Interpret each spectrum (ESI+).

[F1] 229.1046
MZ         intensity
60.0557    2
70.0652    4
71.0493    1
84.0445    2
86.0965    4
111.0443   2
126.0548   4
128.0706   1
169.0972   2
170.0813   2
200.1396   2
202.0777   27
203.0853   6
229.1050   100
Low-mass fragments fit 170.0813 C8H12NO3+, 169.0972 C8H13N2O2+, 86.0965 C5H12N+, 84.0445 C4H6NO+, 70.0652 C4H8N+. Formula: undetermined. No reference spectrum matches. Retention time: 114 s.

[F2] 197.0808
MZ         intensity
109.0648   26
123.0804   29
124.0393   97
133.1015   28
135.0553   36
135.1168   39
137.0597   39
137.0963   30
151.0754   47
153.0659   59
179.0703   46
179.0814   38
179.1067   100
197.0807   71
Ion formula probably C10H13O4+. Retention time: 106 s.

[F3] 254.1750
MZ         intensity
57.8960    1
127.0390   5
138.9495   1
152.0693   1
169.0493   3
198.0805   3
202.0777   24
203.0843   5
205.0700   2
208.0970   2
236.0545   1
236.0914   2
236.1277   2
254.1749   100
Low-mass fragments fit 127.0390 C6H7O3+. Formula: undetermined. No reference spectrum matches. Retention time: 103 s.

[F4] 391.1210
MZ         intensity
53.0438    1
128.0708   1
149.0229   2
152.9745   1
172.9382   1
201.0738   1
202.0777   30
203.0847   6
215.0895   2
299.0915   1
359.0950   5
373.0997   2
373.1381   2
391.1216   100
Mass differences fit CH4O to 359.0950. Low-mass fragments fit 149.0229 C8H5O3+. Formula: undetermined. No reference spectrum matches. Retention time: 109 s.

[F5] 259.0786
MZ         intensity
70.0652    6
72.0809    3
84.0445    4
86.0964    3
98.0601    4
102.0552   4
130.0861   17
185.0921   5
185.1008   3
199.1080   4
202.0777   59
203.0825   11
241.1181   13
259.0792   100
Low-mass fragments fit 102.0552 C4H8NO2+, 98.0601 C5H8NO+, 84.0445 C4H6NO+, 72.0809 C4H10N+, 70.0652 C4H8N+. Formula: undetermined. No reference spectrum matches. Retention time: 104 s.

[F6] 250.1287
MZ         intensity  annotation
84.0443    19         C4H6NO+
98.0600    19         C5H8NO+
126.0549   54         C6H8NO2+
130.0864   10         C6H12NO2+
140.0706   36         C7H10NO2+
141.0546   23         C7H9O3+
158.0811   59         C7H12NO3+ loss of C3H8O3
182.0812   58         C9H12NO3+ loss of CH8O3
200.0718   18
200.0917   89         C9H14NO4+ loss of CH6O2
202.0777   100
203.0854   23
218.1022   58         C9H16NO5+ loss of CH4O
250.1275   39         C10H20NO6+ (precursor)
Ion C10H20NO6+, likely [M+H]+ of C10H19NO6; structure open. Likely class: Organooxygen compounds. Retention time: 107 s.
Candidates for C10H19NO6 [M+H]+, with the chance of each: COCC1OC(OC)C(NC(C)=O)C(O)C1O: 0.08; COC1OC(CO)C(OC)C(O)C1NC(C)=O: 0.07; none of these: 0.85

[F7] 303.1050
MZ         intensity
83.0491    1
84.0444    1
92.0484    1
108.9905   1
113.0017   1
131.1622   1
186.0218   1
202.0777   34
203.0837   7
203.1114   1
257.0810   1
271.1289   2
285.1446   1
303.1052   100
Formula candidates: C17H19O3S+ (32% of fragment height). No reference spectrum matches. Retention time: 106 s.

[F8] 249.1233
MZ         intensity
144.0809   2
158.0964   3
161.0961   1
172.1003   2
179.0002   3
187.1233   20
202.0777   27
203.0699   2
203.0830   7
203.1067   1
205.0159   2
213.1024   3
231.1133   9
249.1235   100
Ion formula probably C13H17N2O3+. Retention time: 108 s.

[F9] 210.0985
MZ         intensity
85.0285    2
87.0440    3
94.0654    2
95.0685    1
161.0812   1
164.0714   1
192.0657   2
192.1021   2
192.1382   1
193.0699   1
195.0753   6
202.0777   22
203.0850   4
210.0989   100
Ion formula probably C8H12N5O2+. This spectrum alone may not be enough to confirm it. Retention time: 102 s.

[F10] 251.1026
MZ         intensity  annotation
59.0492    4          C3H7O+
101.0597   25         C5H9O2+
122.0726   4
123.0804   33         C8H11O+
163.1124   3          C11H15O+ loss of CN2O3
191.1070   3
193.0859   3          C11H13O3+ loss of CH2N2O
202.0777   58
203.0851   11
205.0973   3          C11H13N2O2+ loss of CH2O2
205.1226   3
207.1130   7          C11H15N2O2+ loss of CO2
233.0922   12         C12H13N2O3+ loss of H2O
251.1028   100        C12H15N2O4+ (precursor)
Ion formula probably C12H15N2O4+. This spectrum alone may not be enough to confirm it. Retention time: 101 s.

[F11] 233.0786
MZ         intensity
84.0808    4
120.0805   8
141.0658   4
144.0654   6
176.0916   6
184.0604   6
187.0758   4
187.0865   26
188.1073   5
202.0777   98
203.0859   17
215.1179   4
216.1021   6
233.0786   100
Ion formula probably C11H14NaO4+. This spectrum alone may not be enough to confirm it. Retention time: 109 s.

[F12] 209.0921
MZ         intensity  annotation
74.0237    9          C2H4NO2+
94.0651    49         C6H8N+
136.0758   27         C8H10NO+ loss of C2H3NO2
146.0602   22         C9H8NO+ loss of CH5NO2
149.0964   10
150.0551   14         C8H8NO2+ loss of C2H5NO
150.0913   15         C9H12NO+ loss of CHNO2
163.0758   8
163.0866   9          C9H11N2O+ loss of CH2O2
174.0552   16         C10H8NO2+ loss of H2O + NH3
192.0655   58         C10H10NO3+ loss of NH3
202.0777   100
203.0861   20
209.0915   76         C10H13N2O3+ (precursor)
Ion formula C10H13N2O3+; adduct and structure open. Retention time: 105 s.

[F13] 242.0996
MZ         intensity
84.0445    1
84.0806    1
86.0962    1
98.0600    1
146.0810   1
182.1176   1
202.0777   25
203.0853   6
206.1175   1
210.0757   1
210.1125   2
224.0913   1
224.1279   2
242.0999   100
Ion formula C9H17NNaO5+; adduct and structure open. Another ion of the same compound would help confirm this. Retention time: 112 s.

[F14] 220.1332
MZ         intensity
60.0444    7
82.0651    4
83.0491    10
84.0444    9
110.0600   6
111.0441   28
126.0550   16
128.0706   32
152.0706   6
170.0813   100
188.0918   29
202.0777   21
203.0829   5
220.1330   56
Ion C13H18NO2+, likely [M+H]+ of C13H17NO2; structure open. Retention time: 114 s.

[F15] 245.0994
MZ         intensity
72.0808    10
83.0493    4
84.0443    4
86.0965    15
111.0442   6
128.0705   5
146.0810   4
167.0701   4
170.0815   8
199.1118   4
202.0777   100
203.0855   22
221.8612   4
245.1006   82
Low-mass fragments fit 170.0815 C8H12NO3+, 128.0705 C6H10NO2+, 86.0965 C5H12N+, 72.0808 C4H10N+. Formula: undetermined. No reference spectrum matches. Retention time: 113 s.

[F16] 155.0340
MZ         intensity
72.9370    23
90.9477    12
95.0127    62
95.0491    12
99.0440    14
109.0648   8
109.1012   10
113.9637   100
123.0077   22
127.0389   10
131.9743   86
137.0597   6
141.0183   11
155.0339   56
Ion C7H7O4+, likely [M+H]+ of C7H6O4; structure open. Retention time: 110 s.

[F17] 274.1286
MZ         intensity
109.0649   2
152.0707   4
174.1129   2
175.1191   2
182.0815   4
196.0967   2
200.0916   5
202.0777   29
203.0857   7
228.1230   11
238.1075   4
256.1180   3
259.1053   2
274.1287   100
Ion C12H20NO6+, likely [M+H]+ of C12H19NO6; structure open. Retention time: 105 s.

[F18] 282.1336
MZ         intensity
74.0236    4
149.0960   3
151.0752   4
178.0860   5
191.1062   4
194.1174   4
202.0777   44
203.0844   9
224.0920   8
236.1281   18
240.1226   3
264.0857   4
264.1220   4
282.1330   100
Ion C14H20NO5+, likely [M+H]+ of C14H19NO5; structure open. Retention time: 116 s.

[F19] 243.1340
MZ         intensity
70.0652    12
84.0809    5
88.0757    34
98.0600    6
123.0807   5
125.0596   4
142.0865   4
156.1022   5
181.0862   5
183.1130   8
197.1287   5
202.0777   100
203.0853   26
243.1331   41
Ion formula probably C11H19N2O4+. Retention time: 110 s.

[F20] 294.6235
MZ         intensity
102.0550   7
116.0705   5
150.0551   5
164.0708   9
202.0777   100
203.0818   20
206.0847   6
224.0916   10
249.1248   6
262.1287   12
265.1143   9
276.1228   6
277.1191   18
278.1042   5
Formula: undetermined. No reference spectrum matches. Retention time: 114 s.

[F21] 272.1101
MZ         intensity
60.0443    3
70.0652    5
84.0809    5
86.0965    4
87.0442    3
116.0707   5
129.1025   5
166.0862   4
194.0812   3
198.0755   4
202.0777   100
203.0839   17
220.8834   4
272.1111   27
Ion formula C10H19NNaO6+; adduct and structure open. Another ion of the same compound would help confirm this. Much of the strong signal is not assigned to this ion. Retention time: 110 s.

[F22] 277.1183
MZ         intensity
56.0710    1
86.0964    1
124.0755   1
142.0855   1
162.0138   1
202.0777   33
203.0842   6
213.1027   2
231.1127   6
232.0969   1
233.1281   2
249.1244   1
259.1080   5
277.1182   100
Ion formula probably C14H17N2O4+. Retention time: 106 s.

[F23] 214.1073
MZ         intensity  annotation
74.0236    6          C2H4NO2+
80.0495    6          C5H6N+
95.0855    5          C7H11+
122.0964   20         C8H12N+ loss of C2H4O4
126.0550   8          C6H8NO2+ loss of C4H8O2
140.0707   4          C7H10NO2+ loss of C3H6O2
150.0915   7          C9H12NO+ loss of CH2O2 + H2O
154.0862   8          C8H12NO2+ loss of C2H4O2
168.1019   53         C9H14NO2+ loss of CH2O2
196.0967   11         C10H14NO3+ loss of H2O
196.1329   5
202.0777   35
203.0830   6
214.1074   100        C10H16NO4+ (precursor)
[M+H]+ of C10H15NO4; a weak lead is kainic acid, C=C(C)C1CNC(C(=O)O)C1CC(=O)O or something close to it. Retention time: 112 s.
Candidates for C10H15NO4 [M+H]+, with the chance of each: kainic acid, C=C(C)C1CNC(C(=O)O)C1CC(=O)O: 0.48; CC1(C)OC(=O)CC2C(C(=O)O)NCC21: 0.07; O=C(O)CC1C(C(=O)O)NCC1C1CC1: 0.05; none of these: 0.40

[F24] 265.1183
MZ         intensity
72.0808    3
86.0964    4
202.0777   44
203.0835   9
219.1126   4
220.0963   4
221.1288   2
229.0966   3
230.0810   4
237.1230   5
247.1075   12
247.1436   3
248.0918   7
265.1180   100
Ion formula probably C13H17N2O4+. Retention time: 116 s.

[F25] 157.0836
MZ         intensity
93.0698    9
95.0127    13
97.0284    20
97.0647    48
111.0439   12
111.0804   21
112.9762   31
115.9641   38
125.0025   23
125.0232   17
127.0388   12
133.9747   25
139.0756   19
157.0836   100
Low-mass fragments fit 111.0439 C6H7O2+, 97.0284 C5H5O2+. Formula: undetermined. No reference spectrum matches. Retention time: 113 s.

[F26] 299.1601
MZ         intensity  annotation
185.0923   4          C8H13N2O3+
202.0777   11
203.0832   2
224.1156   1          C11H16N2O3+•
225.1233   1          C11H17N2O3+ loss of C3H6O2
251.1388   1          C13H19N2O3+ loss of CH4O2
253.1189   2          C12H17N2O4+ loss of C2H6O
255.0975   11         C11H15N2O5+ loss of C3H8
263.0466   2
276.1386   2
281.1135   1
281.1489   2          C14H21N2O4+ loss of H2O
284.1367   8          C13H20N2O5+•
299.1600   100        C14H23N2O5+ (precursor)
Ion C14H23N2O5+, likely [M+H]+ of C14H22N2O5; structure open. Retention time: 115 s.

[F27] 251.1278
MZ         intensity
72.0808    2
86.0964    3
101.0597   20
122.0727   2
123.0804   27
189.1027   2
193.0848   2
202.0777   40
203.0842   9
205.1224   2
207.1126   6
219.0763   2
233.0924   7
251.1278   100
Ion formula probably C14H19O4+. Retention time: 102 s.

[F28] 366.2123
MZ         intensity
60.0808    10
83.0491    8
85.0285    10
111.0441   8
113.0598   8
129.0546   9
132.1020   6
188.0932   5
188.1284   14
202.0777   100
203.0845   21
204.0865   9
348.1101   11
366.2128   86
Low-mass fragments fit 132.1020 C6H14NO2+, 129.0546 C6H9O3+, 113.0598 C6H9O2+, 111.0441 C6H7O2+, 85.0285 C4H5O2+, 83.0491 C5H7O+, 60.0808 C3H10N+. Formula: undetermined. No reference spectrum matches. Retention time: 115 s.

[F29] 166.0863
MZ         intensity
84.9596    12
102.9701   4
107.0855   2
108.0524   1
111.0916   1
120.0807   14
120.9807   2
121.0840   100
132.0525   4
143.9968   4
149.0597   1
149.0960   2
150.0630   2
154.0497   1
Ion formula C9H12NO2+; adduct and structure open. Much of the strong signal is not assigned to this ion. Retention time: 105 s.

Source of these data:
Listed for the study as a whole: Synechococcus, environmental samples
Acquired on: Orbitrap Exploris 480
Method: Pos mode, MS2, Orbitrap Exploris 480, C18
Material: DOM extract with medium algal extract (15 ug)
Data set: DOM Interlab Ring Trial LCMS - Lab 26
